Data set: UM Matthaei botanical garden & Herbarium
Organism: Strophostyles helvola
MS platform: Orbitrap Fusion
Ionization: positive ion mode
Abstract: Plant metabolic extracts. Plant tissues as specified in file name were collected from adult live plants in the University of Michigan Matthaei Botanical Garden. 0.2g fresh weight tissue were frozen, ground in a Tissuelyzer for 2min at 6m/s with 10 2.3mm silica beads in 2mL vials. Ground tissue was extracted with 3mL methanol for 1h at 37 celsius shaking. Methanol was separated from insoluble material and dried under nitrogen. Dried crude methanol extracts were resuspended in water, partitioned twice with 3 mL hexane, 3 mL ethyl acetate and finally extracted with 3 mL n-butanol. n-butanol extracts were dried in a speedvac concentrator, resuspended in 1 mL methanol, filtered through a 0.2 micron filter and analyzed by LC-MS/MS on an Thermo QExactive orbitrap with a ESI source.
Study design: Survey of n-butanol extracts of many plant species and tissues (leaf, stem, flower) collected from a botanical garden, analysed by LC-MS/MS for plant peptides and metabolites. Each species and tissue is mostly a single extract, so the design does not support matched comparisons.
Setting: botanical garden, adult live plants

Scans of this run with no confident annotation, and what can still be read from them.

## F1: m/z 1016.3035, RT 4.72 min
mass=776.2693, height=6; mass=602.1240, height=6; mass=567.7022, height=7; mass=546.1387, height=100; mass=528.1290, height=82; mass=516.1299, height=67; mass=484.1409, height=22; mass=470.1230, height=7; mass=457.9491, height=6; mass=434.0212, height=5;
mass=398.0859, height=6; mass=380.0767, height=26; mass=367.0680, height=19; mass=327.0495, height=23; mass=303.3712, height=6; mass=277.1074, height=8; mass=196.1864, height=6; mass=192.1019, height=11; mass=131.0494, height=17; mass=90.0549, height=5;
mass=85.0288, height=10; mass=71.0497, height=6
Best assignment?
Fragments with one fitting formula: 90.0549 C3H8NO2+, 85.0288 C4H5O2+, 71.0497 C4H7O+.

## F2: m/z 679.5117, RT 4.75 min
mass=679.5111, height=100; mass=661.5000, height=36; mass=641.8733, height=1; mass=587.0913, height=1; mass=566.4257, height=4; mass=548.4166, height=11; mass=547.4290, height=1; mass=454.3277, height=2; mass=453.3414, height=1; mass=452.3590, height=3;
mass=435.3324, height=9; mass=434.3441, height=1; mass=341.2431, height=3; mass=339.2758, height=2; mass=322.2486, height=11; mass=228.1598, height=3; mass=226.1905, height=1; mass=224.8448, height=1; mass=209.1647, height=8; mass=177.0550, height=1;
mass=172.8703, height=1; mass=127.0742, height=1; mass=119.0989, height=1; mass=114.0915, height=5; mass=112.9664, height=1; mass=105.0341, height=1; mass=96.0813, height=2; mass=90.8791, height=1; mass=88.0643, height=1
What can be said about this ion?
Fragments: 661.5000 C36H65N6O5+, 548.4166 C30H54N5O4+, 435.3324 C24H43N4O3+, 322.2486 C18H32N3O2+, 209.1647 C12H21N2O+, 114.0915 C6H12NO+. [M+H]+ of C36H66N6O6; best candidate, uncertain: O=C1CCCCCNC(=O)CCCCCNC(=O)CCCCCNC(=O)CCCCCNC(=O)CCCCCNC(=O)CCCCCN1. Estimated probability 0.59.
Structure candidates for C36H66N6O6 [M+H]+, most likely first: O=C1CCCCCNC(=O)CCCCCNC(=O)CCCCCNC(=O)CCCCCNC(=O)CCCCCNC(=O)CCCCCN1, p=0.59 | something else, p=0.41

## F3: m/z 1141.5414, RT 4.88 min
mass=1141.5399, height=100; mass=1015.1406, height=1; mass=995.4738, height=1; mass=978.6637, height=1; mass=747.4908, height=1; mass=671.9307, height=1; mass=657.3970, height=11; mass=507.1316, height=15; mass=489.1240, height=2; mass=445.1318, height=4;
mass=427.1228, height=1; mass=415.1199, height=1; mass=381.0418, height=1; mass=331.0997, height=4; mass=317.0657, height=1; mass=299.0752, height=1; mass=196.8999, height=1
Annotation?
Fragment formulas: 657.3970 C36H58NaO9+, 507.1316 C18H28NaO15+, 445.1318 C17H26NaO12+, 331.0997 C12H20NaO9+. Tentatively Lablaboside B, CC1OC(OC2C(OC3C(OC4CCC5(C)C(CCC6(C)C5CC=C5C7CC(C)(C)CCC7(C(=O)OC7OC(CO)C(O)C(O)C7O)CCC56C)C4(C)CO)OC(C(=O)O)C(O)C3O)OC(CO)C(O)C2O)C(O)C(O)C1O or a related isomer (C54H86O24, [M+Na]+). Estimated probability 0.52.
Structure candidates for C54H86O24 [M+Na]+, most likely first: CC1OC(OC2C(OC3C(OC4CCC5(C)C(CCC6(C)C5CC=C5C7CC(C)(COC8OC(CO)C(O)C(O)C8O)CC(=O)C7(C)CCC56C)C4(C)CO)OC(C(=O)O)C(O)C3O)OC(CO)C(O)C2O)C(O)C(O)C1O, p=0.29 | Lablaboside B, CC1OC(OC2C(OC3C(OC4CCC5(C)C(CCC6(C)C5CC=C5C7CC(C)(C)CCC7(C(=O)OC7OC(CO)C(O)C(O)C7O)CCC56C)C4(C)CO)OC(C(=O)O)C(O)C3O)OC(CO)C(O)C2O)C(O)C(O)C1O, p=0.12 | CC1OC(OC2C(O)C(C(=O)O)OC(OC3CCC4(C)C(CCC5(C)C4CC=C4C6CC(C)(C)CCC6(C(=O)OC6OC(CO)C(O)C(O)C6O)C(O)CC45C)C3(C)C)C2OC2OC(CO)C(O)C(O)C2O)C(O)C(O)C1O, p=0.04 | something else, p=0.55

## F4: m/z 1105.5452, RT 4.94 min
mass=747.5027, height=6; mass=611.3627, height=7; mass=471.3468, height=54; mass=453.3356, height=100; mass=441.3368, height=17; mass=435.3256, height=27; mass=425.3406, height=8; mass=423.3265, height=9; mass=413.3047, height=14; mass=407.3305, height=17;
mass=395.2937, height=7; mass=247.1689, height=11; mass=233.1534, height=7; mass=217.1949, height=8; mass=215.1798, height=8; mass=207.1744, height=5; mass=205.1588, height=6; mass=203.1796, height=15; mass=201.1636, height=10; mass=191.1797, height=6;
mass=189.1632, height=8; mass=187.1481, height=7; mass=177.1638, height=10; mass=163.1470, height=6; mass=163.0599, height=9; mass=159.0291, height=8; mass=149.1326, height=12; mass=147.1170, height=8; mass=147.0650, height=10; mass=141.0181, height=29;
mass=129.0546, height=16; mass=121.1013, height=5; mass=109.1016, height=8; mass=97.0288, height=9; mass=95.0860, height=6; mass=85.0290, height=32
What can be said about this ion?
Fragments: 471.3468 C30H47O4+, 453.3356 C30H45O3+, 435.3256 C30H43O2+, 407.3305 C29H43O+, 141.0181 C6H5O4+, 85.0290 C4H5O2+. Tentatively CC1OC(OC2C(OC3C(OC4CCC5(C)C(CCC6(C)C5CC=C5C7CC(C)(C(=O)OC8OC(CO)C(O)C(O)C8O)CC(O)C7(C)CCC56C)C4(C)CO)OC(C(=O)O)C(O)C3O)OCC(O)C2O)C(O)C(O)C1O or a related isomer (C53H84O24, [M+H]+). Estimated probability 0.52.

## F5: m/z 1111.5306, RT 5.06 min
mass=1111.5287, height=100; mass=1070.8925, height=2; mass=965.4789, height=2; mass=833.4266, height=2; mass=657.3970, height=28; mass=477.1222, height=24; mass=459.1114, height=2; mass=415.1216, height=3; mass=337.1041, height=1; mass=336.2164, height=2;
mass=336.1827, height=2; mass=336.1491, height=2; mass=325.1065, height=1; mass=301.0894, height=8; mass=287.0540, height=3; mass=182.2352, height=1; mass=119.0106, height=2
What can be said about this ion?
Fragment formulas: 657.3970 C36H58NaO9+, 477.1222 C17H26NaO14+, 301.0894 C11H18NaO8+. Likely formula C53H84O23 ([M+Na]+, ion C53H84NaO23+). Estimated probability 0.97.
Structure candidates for C53H84O23 [M+Na]+, most likely first: CC1OC(OC2C(OC3C(OC4CCC5(C)C(CCC6(C)C5CC=C5C7CC(C)(COC8OC(CO)C(O)C(O)C8O)CC(=O)C7(C)CCC56C)C4(C)CO)OC(C(=O)O)C(O)C3O)OCC(O)C2O)C(O)C(O)C1O, p=0.29 | CC1OC(OC2C(OC3CCC4(C)C(CCC5(C)C4CC=C4C6CC(C)(CO)CCC6(C(=O)OC6OC(CO)C(O)C(O)C6O)CCC45C)C3(C)C)OC(C(=O)O)C(O)C2OC2OCC(O)C(O)C2O)C(O)C(O)C1O, p=0.04 | something else, p=0.67

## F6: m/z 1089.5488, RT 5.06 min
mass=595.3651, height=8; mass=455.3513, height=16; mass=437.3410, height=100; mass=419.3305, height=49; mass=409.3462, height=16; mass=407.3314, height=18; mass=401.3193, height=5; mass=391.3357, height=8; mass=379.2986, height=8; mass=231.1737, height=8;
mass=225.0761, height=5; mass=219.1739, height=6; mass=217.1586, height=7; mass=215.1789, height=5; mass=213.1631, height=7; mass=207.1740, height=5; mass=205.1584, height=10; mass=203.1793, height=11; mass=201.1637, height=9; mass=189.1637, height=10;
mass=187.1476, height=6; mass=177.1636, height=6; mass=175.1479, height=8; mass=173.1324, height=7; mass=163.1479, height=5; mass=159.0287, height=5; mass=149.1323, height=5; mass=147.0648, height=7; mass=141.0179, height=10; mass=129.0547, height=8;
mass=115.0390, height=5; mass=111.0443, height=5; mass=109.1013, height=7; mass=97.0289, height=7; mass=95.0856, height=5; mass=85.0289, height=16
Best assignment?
Peaks explained: 455.3513 C30H47O3+, 437.3410 C30H45O2+, 419.3305 C30H43O+, 409.3462 C29H45O+, 407.3314 C29H43O+, 85.0289 C4H5O2+. Likely formula C53H84O23 ([M+H]+, ion C53H85O23+). Estimated probability 0.81.

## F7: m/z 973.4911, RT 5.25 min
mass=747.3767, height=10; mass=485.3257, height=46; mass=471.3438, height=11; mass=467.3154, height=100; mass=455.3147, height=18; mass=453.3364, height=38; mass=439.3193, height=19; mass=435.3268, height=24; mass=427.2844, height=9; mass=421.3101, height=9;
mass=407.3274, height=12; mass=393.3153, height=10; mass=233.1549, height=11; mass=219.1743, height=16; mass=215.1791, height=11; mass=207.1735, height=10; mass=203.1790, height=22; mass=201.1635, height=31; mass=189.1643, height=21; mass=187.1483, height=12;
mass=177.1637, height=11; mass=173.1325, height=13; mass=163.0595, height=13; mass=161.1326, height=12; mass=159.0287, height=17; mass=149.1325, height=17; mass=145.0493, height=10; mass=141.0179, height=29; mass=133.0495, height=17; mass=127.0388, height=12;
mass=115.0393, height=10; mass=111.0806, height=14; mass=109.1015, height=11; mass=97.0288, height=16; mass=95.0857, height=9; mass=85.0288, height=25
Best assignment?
Best ion formula, uncertain: C48H75O20+. What was isolated is the M+2 isotope of that ion. Estimated probability 0.62.

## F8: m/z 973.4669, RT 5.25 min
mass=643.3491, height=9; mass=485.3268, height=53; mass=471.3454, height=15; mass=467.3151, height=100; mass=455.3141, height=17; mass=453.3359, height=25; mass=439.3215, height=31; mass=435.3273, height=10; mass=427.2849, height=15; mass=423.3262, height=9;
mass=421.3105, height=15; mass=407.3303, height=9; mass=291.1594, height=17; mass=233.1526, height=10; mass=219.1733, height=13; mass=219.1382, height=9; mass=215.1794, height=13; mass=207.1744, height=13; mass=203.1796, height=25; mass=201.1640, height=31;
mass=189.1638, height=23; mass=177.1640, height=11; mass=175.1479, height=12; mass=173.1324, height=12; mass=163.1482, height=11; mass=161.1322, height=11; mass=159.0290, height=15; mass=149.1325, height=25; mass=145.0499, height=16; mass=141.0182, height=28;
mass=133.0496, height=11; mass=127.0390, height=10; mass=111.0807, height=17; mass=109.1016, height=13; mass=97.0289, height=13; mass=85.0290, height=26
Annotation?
Fragments with one fitting formula: 149.1325 C11H17+, 141.0182 C6H5O4+, 85.0290 C4H5O2+.

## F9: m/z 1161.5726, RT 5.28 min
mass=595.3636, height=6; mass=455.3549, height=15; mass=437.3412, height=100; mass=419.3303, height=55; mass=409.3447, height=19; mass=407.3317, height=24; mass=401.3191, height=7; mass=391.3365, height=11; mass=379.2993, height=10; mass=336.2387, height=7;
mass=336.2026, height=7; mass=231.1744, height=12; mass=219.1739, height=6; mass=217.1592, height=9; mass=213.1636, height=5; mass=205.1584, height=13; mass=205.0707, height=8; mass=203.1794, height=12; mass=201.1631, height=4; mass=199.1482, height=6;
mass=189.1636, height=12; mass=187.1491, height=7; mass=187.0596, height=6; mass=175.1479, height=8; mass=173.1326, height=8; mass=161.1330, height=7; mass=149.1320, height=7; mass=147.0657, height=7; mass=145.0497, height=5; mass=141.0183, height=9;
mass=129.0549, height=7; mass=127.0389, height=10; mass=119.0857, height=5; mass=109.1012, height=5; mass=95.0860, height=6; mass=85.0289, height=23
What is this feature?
Likely formula C56H88O25 ([M+H]+, ion C56H89O25+). Likely class: Prenol lipids. A better scan would help confirm this. Estimated probability 0.82.

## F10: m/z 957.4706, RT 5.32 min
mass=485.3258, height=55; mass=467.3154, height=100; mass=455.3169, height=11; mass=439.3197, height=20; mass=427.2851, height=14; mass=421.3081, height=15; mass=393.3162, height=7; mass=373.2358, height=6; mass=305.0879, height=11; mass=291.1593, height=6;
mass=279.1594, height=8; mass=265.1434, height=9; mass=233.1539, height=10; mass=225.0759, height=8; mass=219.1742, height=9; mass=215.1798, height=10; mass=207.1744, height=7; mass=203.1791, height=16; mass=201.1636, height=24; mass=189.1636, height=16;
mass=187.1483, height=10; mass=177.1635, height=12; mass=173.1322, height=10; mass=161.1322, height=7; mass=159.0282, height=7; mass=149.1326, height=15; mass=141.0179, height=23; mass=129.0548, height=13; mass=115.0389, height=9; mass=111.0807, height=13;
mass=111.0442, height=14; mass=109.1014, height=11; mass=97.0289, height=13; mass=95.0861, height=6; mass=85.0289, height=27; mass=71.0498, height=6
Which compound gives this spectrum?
Fragment formulas: 485.3258 C30H45O5+, 467.3154 C30H43O4+, 439.3197 C29H43O3+, 201.1636 C15H21+, 141.0179 C6H5O4+, 85.0289 C4H5O2+. Likely formula C47H72O20 ([M+H]+, ion C47H73O20+). Estimated probability 0.76.

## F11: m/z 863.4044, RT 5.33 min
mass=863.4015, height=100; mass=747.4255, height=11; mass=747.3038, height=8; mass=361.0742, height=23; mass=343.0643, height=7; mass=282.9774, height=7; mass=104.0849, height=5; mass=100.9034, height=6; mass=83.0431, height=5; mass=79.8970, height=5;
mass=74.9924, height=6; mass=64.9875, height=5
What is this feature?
Peaks explained: 361.0742 C12H18NaO11+, 343.0643 C12H16NaO10+, 282.9774 C3H7O15+, 64.9875 HO4+. Best ion formula, uncertain: C42H64NaO17+.

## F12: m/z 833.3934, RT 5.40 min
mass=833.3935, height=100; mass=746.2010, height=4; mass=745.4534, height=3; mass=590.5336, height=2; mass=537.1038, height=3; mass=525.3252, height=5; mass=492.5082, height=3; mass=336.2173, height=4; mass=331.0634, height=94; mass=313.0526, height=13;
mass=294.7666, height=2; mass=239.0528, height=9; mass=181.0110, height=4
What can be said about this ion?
Best ion formula, uncertain: C41H62NaO16+. Estimated probability 0.81.

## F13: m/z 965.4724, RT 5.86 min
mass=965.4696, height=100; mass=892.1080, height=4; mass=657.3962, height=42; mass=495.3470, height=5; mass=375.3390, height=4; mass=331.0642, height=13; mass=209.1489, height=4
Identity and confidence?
Assigned ions: 657.3962 C36H58NaO9+, 495.3470 C32H47O4+, 331.0642 C11H16NaO10+. Tentatively CC1(C)CCC2(C(=O)OC3OC(CO)C(O)C(O)C3O)CCC3(C)C(=CCC4C5(C)CCC(OC6OC(C(=O)O)C(O)C(OC7OCC(O)C(O)C7O)C6O)C(C)(CO)C5CCC43C)C2C1 or a related isomer (C47H74O19, [M+Na]+). Estimated probability 0.52.

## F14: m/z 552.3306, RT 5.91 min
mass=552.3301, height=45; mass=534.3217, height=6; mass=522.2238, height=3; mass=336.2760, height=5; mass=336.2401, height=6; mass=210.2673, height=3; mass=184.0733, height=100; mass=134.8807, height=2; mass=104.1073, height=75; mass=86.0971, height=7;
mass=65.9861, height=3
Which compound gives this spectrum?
Fragment formulas: 184.0733 C5H15NO4P+, 104.1073 C5H14NO+, 86.0971 C5H12N+. A weak lead: LPC 18:2;O2, C26H50NO9P, [M+H]+. Estimated probability 0.90.

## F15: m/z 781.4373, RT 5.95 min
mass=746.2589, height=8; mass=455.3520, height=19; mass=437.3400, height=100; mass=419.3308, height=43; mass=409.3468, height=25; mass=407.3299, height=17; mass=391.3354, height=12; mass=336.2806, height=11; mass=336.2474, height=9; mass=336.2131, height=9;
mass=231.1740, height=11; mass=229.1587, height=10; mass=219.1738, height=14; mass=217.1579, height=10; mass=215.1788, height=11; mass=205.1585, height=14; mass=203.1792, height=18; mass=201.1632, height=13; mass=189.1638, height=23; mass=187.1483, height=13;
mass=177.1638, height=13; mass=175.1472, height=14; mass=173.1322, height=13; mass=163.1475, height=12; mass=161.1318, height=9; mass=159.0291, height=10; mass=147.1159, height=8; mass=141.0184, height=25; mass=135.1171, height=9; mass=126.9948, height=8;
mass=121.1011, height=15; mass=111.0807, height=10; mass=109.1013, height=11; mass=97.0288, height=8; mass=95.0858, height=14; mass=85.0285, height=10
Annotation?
Main product ions: 419.3308 C30H43O+, 141.0184 C6H5O4+. Likely formula C41H64O14 ([M+H]+, ion C41H65O14+). Estimated probability 0.91.
